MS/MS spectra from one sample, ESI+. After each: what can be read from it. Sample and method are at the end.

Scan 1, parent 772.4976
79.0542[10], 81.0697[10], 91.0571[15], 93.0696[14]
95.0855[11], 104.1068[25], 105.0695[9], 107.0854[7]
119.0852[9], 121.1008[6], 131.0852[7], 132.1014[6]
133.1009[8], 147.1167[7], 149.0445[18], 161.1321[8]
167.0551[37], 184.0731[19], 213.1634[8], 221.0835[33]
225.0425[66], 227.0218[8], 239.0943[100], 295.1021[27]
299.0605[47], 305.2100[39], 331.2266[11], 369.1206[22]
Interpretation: Fragments with one fitting formula: 161.1321 C12H17+, 149.0445 C5H9O5+, 147.1167 C11H15+, 132.1014 C6H14NO2+, 131.0852 C10H11+, 119.0852 C9H11+, 107.0854 C8H11+, 105.0695 C8H9+, 104.1068 C5H14NO+, 95.0855 C7H11+, 93.0696 C7H9+, 81.0697 C6H9+, 79.0542 C6H7+. Possible markers: 104.1068 (choline). No formula scored well. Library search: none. Retention time: 11.3 min.

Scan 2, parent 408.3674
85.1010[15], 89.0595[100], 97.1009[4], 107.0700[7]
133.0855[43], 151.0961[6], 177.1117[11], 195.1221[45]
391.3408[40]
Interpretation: Tentatively 2-[2-[2-(2-tetradecoxyethoxy)ethoxy]ethoxy]ethanol, CCCCCCCCCCCCCCOCCOCCOCCOCCO or a related isomer (C22H46O5, [M+NH4]+). Likely class: Organooxygen compounds. (p = 0.69). Retention time: 11.3 min.
Structure candidates for C22H46O5 [M+NH4]+, most likely first: 2-[2-[2-(2-tetradecoxyethoxy)ethoxy]ethoxy]ethanol, CCCCCCCCCCCCCCOCCOCCOCCOCCO, p=0.69; something else, p=0.31
Assigned peaks: m/z 391.3408 C22H47O5+; m/z 195.1221 C8H19O5+; m/z 151.0961 C6H15O4+; m/z 107.0700 C4H11O3+; m/z 97.1009 C7H13+; m/z 85.1010 C6H13+

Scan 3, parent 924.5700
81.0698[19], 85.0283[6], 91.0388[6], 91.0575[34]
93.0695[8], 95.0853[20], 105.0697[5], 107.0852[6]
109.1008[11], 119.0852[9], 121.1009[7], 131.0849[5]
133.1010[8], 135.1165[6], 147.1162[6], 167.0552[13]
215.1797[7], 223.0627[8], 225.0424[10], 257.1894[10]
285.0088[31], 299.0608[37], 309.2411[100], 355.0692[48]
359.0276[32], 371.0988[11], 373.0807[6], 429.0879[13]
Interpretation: Likely siloxane background ion. (p = 0.95). Retention time: 11.3 min.

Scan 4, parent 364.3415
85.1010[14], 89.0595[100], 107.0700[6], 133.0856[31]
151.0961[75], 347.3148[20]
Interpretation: Tentatively 2-[2-(2-tetradecoxyethoxy)ethoxy]ethanol, CCCCCCCCCCCCCCOCCOCCOCCO or a related isomer (C20H42O4, [M+NH4]+). Likely class: Organooxygen compounds. (p = 0.61). Retention time: 11.3 min.
Structure candidates for C20H42O4 [M+NH4]+, most likely first: 2-[2-(2-tetradecoxyethoxy)ethoxy]ethanol, CCCCCCCCCCCCCCOCCOCCOCCO, p=0.61; something else, p=0.39
Assigned peaks: m/z 347.3148 C20H43O4+; m/z 151.0961 C6H15O4+; m/z 107.0700 C4H11O3+; m/z 85.1010 C6H13+

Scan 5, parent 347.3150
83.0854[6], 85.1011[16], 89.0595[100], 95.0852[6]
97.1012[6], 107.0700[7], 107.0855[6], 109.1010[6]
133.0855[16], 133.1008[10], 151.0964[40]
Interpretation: Likely 2-[2-(2-tetradecoxyethoxy)ethoxy]ethanol, CCCCCCCCCCCCCCOCCOCCOCCO or a close isomer (C20H42O4, [M+H]+). Likely class: Organooxygen compounds. (p = 0.70). Retention time: 11.3 min.
Structure candidates for C20H42O4 [M+H]+, most likely first: 2-[2-(2-tetradecoxyethoxy)ethoxy]ethanol, CCCCCCCCCCCCCCOCCOCCOCCO, p=0.70; something else, p=0.30
Assigned peaks: m/z 151.0964 C6H15O4+; m/z 109.1010 C8H13+; m/z 107.0855 C8H11+; m/z 107.0700 C4H11O3+; m/z 97.1012 C7H13+; m/z 95.0852 C7H11+; m/z 85.1011 C6H13+; m/z 83.0854 C6H11+

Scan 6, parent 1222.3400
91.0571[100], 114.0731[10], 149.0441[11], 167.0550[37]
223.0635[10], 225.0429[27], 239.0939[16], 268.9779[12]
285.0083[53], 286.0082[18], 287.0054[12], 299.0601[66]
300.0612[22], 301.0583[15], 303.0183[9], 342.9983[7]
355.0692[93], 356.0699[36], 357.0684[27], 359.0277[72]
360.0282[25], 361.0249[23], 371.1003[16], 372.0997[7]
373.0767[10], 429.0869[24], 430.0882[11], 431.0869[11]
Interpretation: Likely siloxane background ion. (p = 0.95). Retention time: 11.3 min.

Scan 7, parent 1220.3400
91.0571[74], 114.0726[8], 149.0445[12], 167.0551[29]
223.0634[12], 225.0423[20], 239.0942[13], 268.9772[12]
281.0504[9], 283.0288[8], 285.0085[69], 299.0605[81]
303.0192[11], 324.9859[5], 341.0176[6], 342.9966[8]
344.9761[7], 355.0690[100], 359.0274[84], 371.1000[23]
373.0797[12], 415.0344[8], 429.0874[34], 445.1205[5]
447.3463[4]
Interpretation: Likely siloxane background ion. (p = 0.95). Retention time: 11.4 min.

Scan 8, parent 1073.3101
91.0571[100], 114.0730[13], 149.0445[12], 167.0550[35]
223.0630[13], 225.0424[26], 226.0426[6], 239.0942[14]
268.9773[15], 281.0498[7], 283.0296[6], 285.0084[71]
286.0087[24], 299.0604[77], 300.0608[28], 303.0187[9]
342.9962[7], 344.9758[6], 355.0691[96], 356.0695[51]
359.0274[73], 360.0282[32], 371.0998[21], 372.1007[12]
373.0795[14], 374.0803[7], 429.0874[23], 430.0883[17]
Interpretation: Likely siloxane background ion. (p = 0.95). Retention time: 11.4 min.
